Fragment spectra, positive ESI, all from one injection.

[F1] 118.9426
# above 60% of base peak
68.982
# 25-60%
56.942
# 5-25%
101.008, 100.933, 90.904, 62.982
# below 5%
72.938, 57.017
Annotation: Reads as inorganic or metal-containing ion. Confidence 0.80. RT 1405 s.

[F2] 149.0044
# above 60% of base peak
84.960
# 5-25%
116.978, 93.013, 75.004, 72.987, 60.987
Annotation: Reads as inorganic or metal-containing ion. Confidence 0.80. RT 1406 s.

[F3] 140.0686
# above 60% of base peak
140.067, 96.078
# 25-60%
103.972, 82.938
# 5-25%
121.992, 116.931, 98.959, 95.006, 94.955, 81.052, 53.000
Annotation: Tentative composition C5H11NNaO2+. RT 1408 s.

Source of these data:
Source: Mus musculus
Acquired on: 6545 Q-TOF LC/MS
This injection: health: ARDS; latitude and longitude as deposited: 40.00 N, 83.02 W; material: bronchoalveolar lavage fluid; treatment: ARDS, engineered EVs (IL10); extract: chloroform-methanol-water (1:3:1)
Study: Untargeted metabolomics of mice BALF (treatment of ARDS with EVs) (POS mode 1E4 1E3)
Keywords: BALF, Mouse, ARDS, lung inflammation, Extracellular vesicles
Repository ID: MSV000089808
